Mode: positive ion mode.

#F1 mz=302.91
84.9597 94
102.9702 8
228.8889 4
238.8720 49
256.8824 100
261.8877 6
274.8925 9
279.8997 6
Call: Reads as inorganic or metal-containing ion. (p = 0.80). Retention 791 s.

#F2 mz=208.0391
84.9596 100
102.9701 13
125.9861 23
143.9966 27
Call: Probably not a sample metabolite as such: calcium adduct ion, CaC7H10N3O2+. (p = 0.80). Retention 791 s.

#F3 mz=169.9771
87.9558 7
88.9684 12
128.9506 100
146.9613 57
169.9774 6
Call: Reads as inorganic or metal-containing ion. (p = 0.80). Retention 792 s.

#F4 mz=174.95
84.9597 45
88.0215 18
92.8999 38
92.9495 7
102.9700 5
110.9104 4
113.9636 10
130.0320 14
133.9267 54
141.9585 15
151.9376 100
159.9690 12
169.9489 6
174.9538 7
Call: Reads as inorganic or metal-containing ion. (p = 0.80). Retention 792 s.

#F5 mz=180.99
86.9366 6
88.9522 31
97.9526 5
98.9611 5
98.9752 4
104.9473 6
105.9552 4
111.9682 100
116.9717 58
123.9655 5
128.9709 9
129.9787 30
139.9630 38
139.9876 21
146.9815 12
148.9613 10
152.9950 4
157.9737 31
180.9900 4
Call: Reads as inorganic or metal-containing ion. (p = 0.80). Retention 792 s.

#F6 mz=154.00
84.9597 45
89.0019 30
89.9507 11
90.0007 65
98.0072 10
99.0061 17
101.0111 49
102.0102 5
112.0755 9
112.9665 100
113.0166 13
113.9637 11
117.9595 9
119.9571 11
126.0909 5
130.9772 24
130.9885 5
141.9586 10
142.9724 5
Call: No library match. Formula: undetermined. Retention 794 s.

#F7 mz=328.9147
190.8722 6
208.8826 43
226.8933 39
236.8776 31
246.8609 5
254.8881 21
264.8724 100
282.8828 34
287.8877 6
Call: Reads as inorganic or metal-containing ion. (p = 0.80). Retention 795 s.

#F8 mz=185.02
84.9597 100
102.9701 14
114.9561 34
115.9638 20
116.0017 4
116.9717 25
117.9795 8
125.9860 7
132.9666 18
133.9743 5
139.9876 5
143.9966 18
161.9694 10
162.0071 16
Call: Reads as inorganic or metal-containing ion. (p = 0.80). Retention 795 s.

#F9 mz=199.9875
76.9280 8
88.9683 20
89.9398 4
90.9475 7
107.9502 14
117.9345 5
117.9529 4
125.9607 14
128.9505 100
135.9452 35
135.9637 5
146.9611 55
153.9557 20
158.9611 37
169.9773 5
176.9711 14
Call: Reads as inorganic or metal-containing ion. (p = 0.80). Retention 798 s.

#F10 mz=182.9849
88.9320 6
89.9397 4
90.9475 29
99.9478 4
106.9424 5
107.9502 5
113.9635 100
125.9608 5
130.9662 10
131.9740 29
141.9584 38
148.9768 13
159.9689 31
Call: Reads as inorganic or metal-containing ion. (p = 0.80). Retention 798 s.

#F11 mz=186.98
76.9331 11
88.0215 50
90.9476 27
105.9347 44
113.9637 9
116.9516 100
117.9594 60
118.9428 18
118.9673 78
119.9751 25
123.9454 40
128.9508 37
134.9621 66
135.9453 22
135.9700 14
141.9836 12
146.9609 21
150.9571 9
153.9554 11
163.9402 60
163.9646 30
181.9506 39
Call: Reads as inorganic or metal-containing ion. (p = 0.80). Retention 802 s.

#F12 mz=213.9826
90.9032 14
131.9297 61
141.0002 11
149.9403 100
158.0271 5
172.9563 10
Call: Reads as inorganic or metal-containing ion. (p = 0.80). Retention 802 s.

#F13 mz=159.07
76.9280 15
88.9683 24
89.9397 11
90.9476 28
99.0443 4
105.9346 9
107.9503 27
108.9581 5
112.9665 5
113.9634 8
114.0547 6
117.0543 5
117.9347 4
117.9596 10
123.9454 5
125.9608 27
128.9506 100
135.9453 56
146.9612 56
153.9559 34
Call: Reads as inorganic or metal-containing ion. (p = 0.80). Retention 803 s.

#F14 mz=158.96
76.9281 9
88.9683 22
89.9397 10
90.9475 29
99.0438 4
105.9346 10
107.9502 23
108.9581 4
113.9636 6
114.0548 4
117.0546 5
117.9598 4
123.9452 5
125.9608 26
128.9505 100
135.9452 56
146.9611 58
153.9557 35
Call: Reads as inorganic or metal-containing ion. (p = 0.80). Retention 810 s.

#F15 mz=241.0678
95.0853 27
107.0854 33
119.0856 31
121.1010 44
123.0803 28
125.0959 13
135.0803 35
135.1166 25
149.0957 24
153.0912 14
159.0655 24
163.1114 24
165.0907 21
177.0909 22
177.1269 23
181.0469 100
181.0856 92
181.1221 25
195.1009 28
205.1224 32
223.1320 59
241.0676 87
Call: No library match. Formula: undetermined. Retention 813 s.
